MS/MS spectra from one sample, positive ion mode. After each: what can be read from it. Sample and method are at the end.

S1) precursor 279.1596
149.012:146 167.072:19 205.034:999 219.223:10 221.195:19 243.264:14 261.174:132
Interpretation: The ion is C16H23O4+. This scan alone may not settle the call. Some main peaks are unassigned, so the spectrum may be mixed. RT 8.5 min.

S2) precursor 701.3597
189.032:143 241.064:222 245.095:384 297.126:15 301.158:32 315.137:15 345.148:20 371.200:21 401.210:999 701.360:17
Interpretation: Best ion formula, uncertain: C35H59O10P2+. RT 8.5 min.
Assigned peaks: m/z 189.032 C7H10O4P+; m/z 401.210 C20H34O6P+; m/z 701.360 precursor

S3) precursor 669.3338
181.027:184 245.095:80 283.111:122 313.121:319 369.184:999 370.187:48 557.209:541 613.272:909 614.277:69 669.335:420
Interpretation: Losses from the precursor: C4H8 to 613.272. Formula candidates: C41H46N2NaO5+ 0.11. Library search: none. RT 8.7 min.

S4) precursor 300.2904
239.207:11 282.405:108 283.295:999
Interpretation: The ion is C18H38NO2+. Some main peaks are unassigned, so the spectrum may be mixed. RT 8.7 min.

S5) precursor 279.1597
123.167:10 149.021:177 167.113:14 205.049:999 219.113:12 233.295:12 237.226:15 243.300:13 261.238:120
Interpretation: The ion is C16H23O4+. This scan alone may not settle the call. Some main peaks are unassigned, so the spectrum may be mixed. RT 8.9 min.

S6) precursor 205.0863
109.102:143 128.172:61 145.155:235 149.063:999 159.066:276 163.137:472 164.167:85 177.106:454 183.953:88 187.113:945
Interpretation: Best ion formula, uncertain: C12H13O3+. This scan alone may not settle the call. Some main peaks are unassigned, so the spectrum may be mixed. RT 8.9 min.

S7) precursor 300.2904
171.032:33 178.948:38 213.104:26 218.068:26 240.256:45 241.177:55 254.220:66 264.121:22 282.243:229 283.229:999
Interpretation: The ion is C18H38NO2+. RT 9.0 min.

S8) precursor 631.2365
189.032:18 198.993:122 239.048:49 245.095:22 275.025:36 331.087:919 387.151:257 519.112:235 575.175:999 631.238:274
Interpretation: Losses from the precursor: C4H8 to 575.175. Formula candidates: C36H41O6P2+ 0.17. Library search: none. RT 9.3 min.

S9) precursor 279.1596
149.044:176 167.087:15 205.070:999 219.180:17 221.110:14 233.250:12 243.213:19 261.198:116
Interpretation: The ion is C16H23O4+. This scan alone may not settle the call. Some main peaks are unassigned, so the spectrum may be mixed. RT 9.3 min.

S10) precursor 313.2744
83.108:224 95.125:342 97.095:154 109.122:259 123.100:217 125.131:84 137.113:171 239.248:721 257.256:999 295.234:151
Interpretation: Best ion formula, uncertain: C19H37O3+. This scan alone may not settle the call. RT 9.6 min.

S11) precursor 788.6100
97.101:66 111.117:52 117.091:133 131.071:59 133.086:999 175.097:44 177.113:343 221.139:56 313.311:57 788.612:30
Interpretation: Tentatively CCCCCCCCCCCCCCCCOCCOCCOCCOCCOCCOCCOCCOCCOCCOCCOCCOCCO or a related isomer (C40H82O13, [M+NH4]+). Likely class: Organooxygen compounds. RT 9.6 min.
Structure candidates for C40H82O13 [M+NH4]+, most likely first: CCCCCCCCCCCCCCCCOCCOCCOCCOCCOCCOCCOCCOCCOCCOCCOCCOCCO: 0.58; CCCCCCCCC(CCCCCC)COCCOCCOCCOCCOCCOCCOCCOCCOCCOCCOCCOCCO: 0.04; other: 0.38
Assigned peaks: m/z 97.101 C7H13+; m/z 111.117 C8H15+; m/z 117.091 C6H13O2+; m/z 131.071 C6H11O3+; m/z 133.086 C6H13O3+; m/z 175.097 C8H15O4+; m/z 177.113 C8H17O4+; m/z 221.139 C10H21O5+; m/z 313.311 C20H41O2+; m/z 788.612 precursor

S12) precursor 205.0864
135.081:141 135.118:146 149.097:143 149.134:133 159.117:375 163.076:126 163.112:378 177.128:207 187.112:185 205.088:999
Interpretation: The ion is C12H13O3+. This scan alone may not settle the call. RT 9.6 min.

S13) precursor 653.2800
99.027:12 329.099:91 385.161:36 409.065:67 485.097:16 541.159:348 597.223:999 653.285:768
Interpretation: Formula candidates: C36H40F3N2O6+ 0.29. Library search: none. RT 9.6 min.

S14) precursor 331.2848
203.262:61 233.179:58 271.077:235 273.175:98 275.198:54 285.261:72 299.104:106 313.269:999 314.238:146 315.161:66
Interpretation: Best ion formula, uncertain: C19H39O4+. RT 9.7 min.

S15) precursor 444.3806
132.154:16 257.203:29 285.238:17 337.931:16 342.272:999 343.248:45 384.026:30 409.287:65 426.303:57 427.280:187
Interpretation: Best ion formula, uncertain: C24H50N3O4+. This scan alone may not settle the call. RT 9.7 min.

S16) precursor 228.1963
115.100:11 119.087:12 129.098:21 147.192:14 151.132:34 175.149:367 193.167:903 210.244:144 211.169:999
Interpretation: The ion is C13H26NO2+. Likely class: Fatty Acyls. This scan alone may not settle the call. RT 9.7 min.
Assigned peaks: m/z 175.149 C13H19+; m/z 211.169 C13H23O2+

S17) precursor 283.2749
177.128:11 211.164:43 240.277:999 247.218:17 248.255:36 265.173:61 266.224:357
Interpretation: Best ion formula, uncertain: C17H35N2O+. This scan alone may not settle the call. Some main peaks are unassigned, so the spectrum may be mixed. RT 9.7 min.

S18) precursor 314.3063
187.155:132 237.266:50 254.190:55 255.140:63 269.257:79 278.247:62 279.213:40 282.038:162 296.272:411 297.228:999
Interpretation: Best ion formula, uncertain: C19H40NO2+. RT 9.9 min.

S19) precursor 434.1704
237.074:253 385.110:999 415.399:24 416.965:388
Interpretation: Best ion formula, uncertain: C22H26F2N3O2S+. This scan alone may not settle the call. Some main peaks are unassigned, so the spectrum may be mixed. RT 10.0 min.

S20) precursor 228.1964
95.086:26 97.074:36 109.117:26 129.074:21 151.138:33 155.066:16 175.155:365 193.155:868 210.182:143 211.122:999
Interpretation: The ion is C13H26NO2+. This scan alone may not settle the call. Some main peaks are unassigned, so the spectrum may be mixed. RT 10.2 min.

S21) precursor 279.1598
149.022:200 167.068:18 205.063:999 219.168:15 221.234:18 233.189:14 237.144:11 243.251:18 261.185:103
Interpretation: The ion is C16H23O4+. This scan alone may not settle the call. Some main peaks are unassigned, so the spectrum may be mixed. RT 10.2 min.

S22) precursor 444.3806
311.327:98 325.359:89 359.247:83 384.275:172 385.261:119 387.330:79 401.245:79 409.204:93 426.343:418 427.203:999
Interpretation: Likely siloxane background ion. This scan alone may not settle the call. RT 10.4 min.

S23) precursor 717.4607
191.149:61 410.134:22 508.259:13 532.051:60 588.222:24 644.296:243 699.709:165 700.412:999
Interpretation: Best ion formula, uncertain: C42H61N4O6+. This scan alone may not settle the call. Some main peaks are unassigned, so the spectrum may be mixed. RT 10.5 min.

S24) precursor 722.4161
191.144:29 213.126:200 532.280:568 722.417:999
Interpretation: Tentatively Antioxidant TH-1790, Cc1cc(C(C)(C)C)c(O)c(C)c1Cn1c(=O)n(Cc2c(C)cc(C(C)(C)C)c(O)c2C)c(=O)n(Cc2c(C)cc(C(C)(C)C)c(O)c2C)c1=O (C42H57N3O6, [M+Na]+). Likely class: Benzene and substituted derivatives. RT 10.6 min.
Structure candidates for C42H57N3O6 [M+Na]+, most likely first: Antioxidant TH-1790, Cc1cc(C(C)(C)C)c(O)c(C)c1Cn1c(=O)n(Cc2c(C)cc(C(C)(C)C)c(O)c2C)c(=O)n(Cc2c(C)cc(C(C)(C)C)c(O)c2C)c1=O: 0.57; CCc1cc(Cn2c(=O)n(Cc3cc(CC)c(O)c(C(C)(C)C)c3)c(=O)n(Cc3cc(CC)c(O)c(C(C)(C)C)c3)c2=O)cc(C(C)(C)C)c1O: 0.04; CC(C)c1cc(Cn2c(=O)n(Cc3cc(C(C)C)c(O)c(C(C)C)c3)c(=O)n(Cc3cc(C(C)C)c(O)c(C(C)C)c3)c2=O)cc(C(C)C)c1O: 0.04; other: 0.35
Assigned peaks: m/z 191.144 C13H19O+; m/z 722.417 precursor

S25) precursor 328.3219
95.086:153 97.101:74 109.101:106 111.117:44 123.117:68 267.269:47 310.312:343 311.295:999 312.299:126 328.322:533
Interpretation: Likely NAE 18:0, CCCCCCCCCCCCCCCCCC(=O)NCCO or a close isomer (C20H41NO2, [M+H]+). Likely class: Organonitrogen compounds. RT 10.7 min.
Structure candidates for C20H41NO2 [M+H]+, most likely first: NAE 18:0, CCCCCCCCCCCCCCCCCC(=O)NCCO: 0.70; other: 0.30
Assigned peaks: m/z 95.086 C7H11+; m/z 97.101 C7H13+; m/z 109.101 C8H13+; m/z 111.117 C8H15+; m/z 123.117 C9H15+; m/z 267.269 C18H35O+; m/z 310.312 C20H40NO+; m/z 311.295 C20H39O2+; m/z 328.322 precursor

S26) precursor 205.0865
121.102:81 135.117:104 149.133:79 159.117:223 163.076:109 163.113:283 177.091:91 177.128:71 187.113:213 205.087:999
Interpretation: Best ion formula, uncertain: C12H13O3+. This scan alone may not settle the call. RT 10.8 min.

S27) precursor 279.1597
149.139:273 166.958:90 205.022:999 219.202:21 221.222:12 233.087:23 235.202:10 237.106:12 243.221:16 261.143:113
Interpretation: Best ion formula, uncertain: C16H23O4+. This scan alone may not settle the call. Some main peaks are unassigned, so the spectrum may be mixed. RT 11.1 min.

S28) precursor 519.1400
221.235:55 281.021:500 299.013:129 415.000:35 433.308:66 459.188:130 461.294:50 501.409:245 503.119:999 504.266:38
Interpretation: Likely siloxane background ion. This scan alone may not settle the call. RT 11.2 min.

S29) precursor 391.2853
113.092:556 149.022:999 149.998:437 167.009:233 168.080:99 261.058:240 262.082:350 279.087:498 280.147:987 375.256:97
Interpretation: Best ion formula, uncertain: C24H39O4+. Some main peaks are unassigned, so the spectrum may be mixed. RT 11.2 min.

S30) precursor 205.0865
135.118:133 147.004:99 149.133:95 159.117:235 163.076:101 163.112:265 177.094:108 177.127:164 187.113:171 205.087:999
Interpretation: Best ion formula, uncertain: C12H13O3+. This scan alone may not settle the call. RT 11.2 min.

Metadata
Source: Homo sapiens
Instrument: LTQ Velos ETD
This injection: method: LC-MS/MS lipidomics, positive mode; clinical group: reference population, no known metabolic disease; material: cerebrospinal fluid
Title: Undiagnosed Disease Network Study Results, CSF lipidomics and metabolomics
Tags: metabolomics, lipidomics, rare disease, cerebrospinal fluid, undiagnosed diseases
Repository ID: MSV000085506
